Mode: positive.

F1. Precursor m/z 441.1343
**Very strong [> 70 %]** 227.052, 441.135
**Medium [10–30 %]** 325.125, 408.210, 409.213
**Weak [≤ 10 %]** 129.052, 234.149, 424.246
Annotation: Ion C18H26NaO11+, likely [M+Na]+ of C18H26O11; structure open. Likely class: Carboxylic acids and derivatives. This ion alone may not settle the call. RT 519 s.
Fragment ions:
129.052 C4H10NaO3+
227.052 C8H12NaO6+
325.125 C14H22NaO7+
441.135 C18H26NaO11+ (precursor)

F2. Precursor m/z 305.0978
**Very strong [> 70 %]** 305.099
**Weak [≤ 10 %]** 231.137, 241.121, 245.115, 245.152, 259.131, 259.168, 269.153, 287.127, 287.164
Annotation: Ion formula C14H18NaO6+; adduct and structure open. This ion alone may not settle the call. RT 520 s.

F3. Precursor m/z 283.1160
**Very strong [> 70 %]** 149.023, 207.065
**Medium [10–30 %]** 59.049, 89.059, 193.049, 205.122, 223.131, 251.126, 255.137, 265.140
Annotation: Tentative formulas, best first: C14H19O6+ (63% of fragment height). The first would be C14H18O6 as [M+H]+. If C14H19O6+: fragment formulas: 207.065 C11H11O4+, 205.122 C13H17O2+, 193.049 C10H9O4+, 149.023 C8H5O3+, 89.059 C4H9O2+, 59.049 C3H7O+. RT 522 s.

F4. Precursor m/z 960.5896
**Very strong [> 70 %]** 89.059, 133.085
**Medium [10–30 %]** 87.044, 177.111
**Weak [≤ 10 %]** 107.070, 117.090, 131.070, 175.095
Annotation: [M+NH4]+ of C42H86O22, probably OCCOCCOCCOCCOCCOCCOCCOCCOCCOCCOCCOCCOCCOCCOCCOCCOCCOCCOCCOCCOCCO. RT 523 s.
Chance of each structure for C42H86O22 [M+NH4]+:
OCCOCCOCCOCCOCCOCCOCCOCCOCCOCCOCCOCCOCCOCCOCCOCCOCCOCCOCCOCCOCCO 77%
other 23%
Fragment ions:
87.044 C4H7O2+
89.059 C4H9O2+ from *CCOCCO
107.070 C4H11O3+ from *OCCOCCO
117.090 C6H13O2+
131.070 C6H11O3+
133.085 C6H13O3+ from *CCOCCOCCO
175.095 C8H15O4+
177.111 C8H17O4+ from *CCOCCOCCOCCO

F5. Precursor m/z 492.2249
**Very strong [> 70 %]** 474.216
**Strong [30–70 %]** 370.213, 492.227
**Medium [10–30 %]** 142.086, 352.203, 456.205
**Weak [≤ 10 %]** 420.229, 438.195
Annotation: Mass differences fit H2O to 474.216, 2 H2O to 456.205. Fragments with one fitting formula: 142.086 C7H12NO2+. Tentative formulas, best first: C28H36ClNNaO3+ (90% of fragment height). RT 524 s.

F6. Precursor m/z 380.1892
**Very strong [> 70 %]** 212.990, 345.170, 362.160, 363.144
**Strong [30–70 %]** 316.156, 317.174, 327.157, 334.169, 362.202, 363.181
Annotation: Tentative composition C16H30NO9+. This ion alone may not settle the call. RT 531 s.

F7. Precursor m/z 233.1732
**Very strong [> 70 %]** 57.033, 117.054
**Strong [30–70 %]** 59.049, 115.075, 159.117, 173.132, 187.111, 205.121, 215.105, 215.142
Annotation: Ion C12H25O4+, likely [M+H]+ of C12H24O4; structure open. RT 534 s.

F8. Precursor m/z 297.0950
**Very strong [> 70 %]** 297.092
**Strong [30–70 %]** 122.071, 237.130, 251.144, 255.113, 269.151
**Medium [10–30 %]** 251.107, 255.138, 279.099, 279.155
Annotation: Fragments with one fitting formula: 122.071 C6H8N3+. RT 537 s.

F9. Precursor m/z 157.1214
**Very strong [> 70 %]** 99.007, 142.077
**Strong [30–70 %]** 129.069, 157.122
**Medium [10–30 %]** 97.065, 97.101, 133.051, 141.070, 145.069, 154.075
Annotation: Ion C9H17O2+, likely [M+H]+ of C9H16O2; structure open. RT 539 s.

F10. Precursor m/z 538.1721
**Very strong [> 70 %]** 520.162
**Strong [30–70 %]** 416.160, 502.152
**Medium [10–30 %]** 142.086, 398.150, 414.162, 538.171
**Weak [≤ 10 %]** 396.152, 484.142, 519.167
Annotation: Mass differences fit H2O to 520.162, 2 H2O to 502.152. Fragments with one fitting formula: 142.086 C7H12NO2+. RT 541 s.

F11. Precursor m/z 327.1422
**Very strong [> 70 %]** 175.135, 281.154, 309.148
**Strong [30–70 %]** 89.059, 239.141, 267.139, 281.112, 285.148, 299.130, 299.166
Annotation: Ion formula C16H23O7+; adduct and structure open. This scan alone may not settle the call. RT 542 s.

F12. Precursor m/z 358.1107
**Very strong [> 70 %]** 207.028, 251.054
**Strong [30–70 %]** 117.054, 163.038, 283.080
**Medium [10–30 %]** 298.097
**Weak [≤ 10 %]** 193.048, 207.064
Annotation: Ion C15H20NO9+, likely [M+NH4]+ of C15H16O9; structure open. RT 552 s.
Fragment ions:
117.054 C5H9O3+
163.038 C9H7O3+
193.048 C10H9O4+
207.028 C10H7O5+
207.064 C11H11O4+
251.054 C12H11O6+
283.080 C13H15O7+ loss of C2H5NO2

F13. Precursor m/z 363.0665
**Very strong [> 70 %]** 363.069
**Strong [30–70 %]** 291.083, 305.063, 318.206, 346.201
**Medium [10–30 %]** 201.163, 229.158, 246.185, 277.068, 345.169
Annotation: Ion formula C15H16NaO9+; adduct and structure open. This ion alone may not settle the call. RT 554 s.

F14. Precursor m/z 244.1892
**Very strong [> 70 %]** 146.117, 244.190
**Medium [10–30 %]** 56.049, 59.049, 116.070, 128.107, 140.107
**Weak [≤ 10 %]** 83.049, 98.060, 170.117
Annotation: Tentatively CC(C)(O)CON1C(C)(C)CC(=O)CC1(C)C (C13H25NO3, [M+H]+). RT 554 s.
Chance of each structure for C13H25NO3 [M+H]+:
CC(C)(O)CON1C(C)(C)CC(=O)CC1(C)C 63%
CC(C)(O)CON1CCC(=O)C(C)(C)C1(C)C 7%
other 30%
Fragment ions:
56.049 C3H6N+
59.049 C3H7O+
83.049 C5H7O+
98.060 C5H8NO+
116.070 C5H10NO2+
128.107 C7H14NO+
140.107 C8H14NO+
146.117 C7H16NO2+ loss of C6H10O
170.117 C9H16NO2+ loss of C4H10O
244.190 C13H26NO3+ (precursor)

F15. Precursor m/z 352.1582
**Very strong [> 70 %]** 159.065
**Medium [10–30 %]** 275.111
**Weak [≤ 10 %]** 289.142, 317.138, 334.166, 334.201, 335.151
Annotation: Tentatively [2-acetyloxy-3-(2,3-diacetyloxypropoxy)propyl] acetate, CC(=O)OCC(COCC(COC(C)=O)OC(C)=O)OC(C)=O or a related isomer (C14H22O9, [M+NH4]+). RT 557 s.
Chance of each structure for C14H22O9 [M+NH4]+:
[2-acetyloxy-3-(2,3-diacetyloxypropoxy)propyl] acetate, CC(=O)OCC(COCC(COC(C)=O)OC(C)=O)OC(C)=O 34%
CC(=O)OCC(COC(C)=O)OC(COC(C)=O)COC(C)=O 17%
CC(=O)OCC(COC(C)=O)OCC(COC(C)=O)OC(C)=O 7%
other 42%
Fragment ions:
159.065 C7H11O4+
275.111 C12H19O7+ loss of C2H7NO2

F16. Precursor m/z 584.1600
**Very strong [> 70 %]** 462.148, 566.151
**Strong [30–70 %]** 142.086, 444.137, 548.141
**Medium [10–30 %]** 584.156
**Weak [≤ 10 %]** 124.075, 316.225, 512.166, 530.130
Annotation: Mass differences fit H2O to 566.151, 2 H2O to 548.141. Fragments with one fitting formula: 142.086 C7H12NO2+, 124.075 C7H10NO+. RT 562 s.

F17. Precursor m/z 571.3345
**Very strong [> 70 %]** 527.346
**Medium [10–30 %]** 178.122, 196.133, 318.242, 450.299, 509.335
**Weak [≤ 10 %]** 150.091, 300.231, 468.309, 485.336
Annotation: Ion C32H47N2O7+, likely [M+H]+ of C32H46N2O7; structure open. RT 563 s.
Fragment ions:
150.091 C9H12NO+
178.122 C11H16NO+
196.133 C11H18NO2+
300.231 C20H30NO+
318.242 C20H32NO2+
450.299 C29H40NO3+
468.309 C29H42NO4+
485.336 C29H45N2O4+ loss of C3H2O3
509.335 C31H45N2O4+ loss of CH2O3
527.346 C31H47N2O5+ loss of CO2

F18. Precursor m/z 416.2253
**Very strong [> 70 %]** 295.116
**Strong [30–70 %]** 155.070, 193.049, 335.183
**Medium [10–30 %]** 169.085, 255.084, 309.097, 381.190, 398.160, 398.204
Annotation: Ion C20H34NO8+, likely [M+NH4]+ of C20H30O8; structure open. RT 568 s.

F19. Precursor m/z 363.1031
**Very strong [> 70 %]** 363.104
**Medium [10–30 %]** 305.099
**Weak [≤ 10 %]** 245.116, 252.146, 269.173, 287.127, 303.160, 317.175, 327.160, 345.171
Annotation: Ion formula C16H20NaO8+; adduct and structure open. This ion alone may not settle the call. RT 572 s.

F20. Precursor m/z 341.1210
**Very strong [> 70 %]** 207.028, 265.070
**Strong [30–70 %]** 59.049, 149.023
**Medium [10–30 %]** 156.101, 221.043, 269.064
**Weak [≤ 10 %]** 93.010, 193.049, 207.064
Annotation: Ion C16H21O8+, likely [M+H]+ of C16H20O8; structure open. RT 573 s.
Fragment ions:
59.049 C3H7O+
149.023 C8H5O3+
193.049 C10H9O4+
207.028 C10H7O5+
207.064 C11H11O4+
221.043 C11H9O5+
265.070 C13H13O6+ loss of C3H8O2
269.064 C12H13O7+ loss of C4H8O

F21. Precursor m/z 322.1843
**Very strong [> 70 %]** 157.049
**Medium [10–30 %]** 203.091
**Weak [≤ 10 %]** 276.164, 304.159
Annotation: Ion C14H28NO7+, likely [M+NH4]+ of C14H24O7; structure open. This scan alone may not settle the call. RT 577 s.
Fragment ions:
157.049 C7H9O4+
203.091 C9H15O5+

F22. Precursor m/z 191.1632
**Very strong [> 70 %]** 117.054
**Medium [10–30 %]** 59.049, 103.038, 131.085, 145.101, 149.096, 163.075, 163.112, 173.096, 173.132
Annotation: Tentative composition C10H23O3+. The call may need more than this one scan. RT 577 s.

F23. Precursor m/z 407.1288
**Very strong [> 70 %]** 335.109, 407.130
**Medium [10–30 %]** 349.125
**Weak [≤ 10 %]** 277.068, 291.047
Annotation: Ion C18H24NaO9+, likely [M+Na]+ of C18H24O9; structure open. RT 583 s.
Fragment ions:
277.068 C12H14NaO6+
291.047 C12H12NaO7+
335.109 C15H20NaO7+ loss of C3H4O2
349.125 C16H22NaO7+ loss of C2H2O2
407.130 C18H24NaO9+ (precursor)

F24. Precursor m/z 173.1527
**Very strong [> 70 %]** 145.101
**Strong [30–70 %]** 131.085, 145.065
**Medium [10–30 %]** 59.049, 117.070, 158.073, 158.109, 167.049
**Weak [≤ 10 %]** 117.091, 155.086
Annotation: Ion formula C10H21O2+; adduct and structure open. RT 592 s.

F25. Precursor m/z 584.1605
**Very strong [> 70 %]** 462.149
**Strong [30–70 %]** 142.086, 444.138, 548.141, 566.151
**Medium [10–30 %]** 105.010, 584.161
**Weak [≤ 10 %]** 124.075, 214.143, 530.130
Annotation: Mass differences fit H2O to 566.151, 2 H2O to 548.141. Fragments with one fitting formula: 142.086 C7H12NO2+, 124.075 C7H10NO+. RT 593 s.

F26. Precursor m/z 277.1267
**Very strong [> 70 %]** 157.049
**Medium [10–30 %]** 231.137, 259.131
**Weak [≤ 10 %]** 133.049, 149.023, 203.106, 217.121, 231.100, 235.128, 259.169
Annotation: Likely Triethyl citrate, CCOC(=O)CC(O)(CC(=O)OCC)C(=O)OCC or a close isomer (C12H20O7, [M+H]+). RT 595 s.
Chance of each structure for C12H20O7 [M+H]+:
Triethyl citrate, CCOC(=O)CC(O)(CC(=O)OCC)C(=O)OCC 44%
diethyl 3-hydroxy-3-(2-methoxyacetyl)pentanedioate, CCOC(=O)CC(O)(CC(=O)OCC)C(=O)COC 3%
other 53%
Fragment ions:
133.049 C5H9O4+
149.023 C8H5O3+
157.049 C7H9O4+

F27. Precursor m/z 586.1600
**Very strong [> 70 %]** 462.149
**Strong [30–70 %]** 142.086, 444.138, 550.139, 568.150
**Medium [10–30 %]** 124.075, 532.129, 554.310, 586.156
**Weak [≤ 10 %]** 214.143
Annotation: Mass differences fit H2O to 568.150, 3 H2O to 532.129. Fragments with one fitting formula: 142.086 C7H12NO2+, 124.075 C7H10NO+. RT 598 s.

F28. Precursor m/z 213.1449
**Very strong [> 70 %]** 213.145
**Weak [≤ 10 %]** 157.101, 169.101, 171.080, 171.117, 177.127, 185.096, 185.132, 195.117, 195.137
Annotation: Tentative composition C10H22NaO3+. This ion alone may not settle the call. RT 603 s.

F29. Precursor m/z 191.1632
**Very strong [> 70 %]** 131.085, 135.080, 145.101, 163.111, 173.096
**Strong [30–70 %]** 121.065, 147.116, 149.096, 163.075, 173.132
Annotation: Ion C10H23O3+, likely [M+H]+ of C10H22O3; structure open. RT 603 s.

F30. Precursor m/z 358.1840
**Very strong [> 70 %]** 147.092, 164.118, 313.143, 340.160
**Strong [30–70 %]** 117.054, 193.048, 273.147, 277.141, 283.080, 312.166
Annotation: Tentative composition C17H28NO7+. This scan alone may not settle the call. RT 610 s.

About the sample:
Source given for the study: environmental samples
Mass spectrometer: LTQ Orbitrap Elite
Study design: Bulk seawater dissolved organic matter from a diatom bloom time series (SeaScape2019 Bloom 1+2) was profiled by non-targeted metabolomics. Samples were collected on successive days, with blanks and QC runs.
Material: bulk seawater dissolved organic matter
Extract: solid phase extraction, PPL 200 mg
Data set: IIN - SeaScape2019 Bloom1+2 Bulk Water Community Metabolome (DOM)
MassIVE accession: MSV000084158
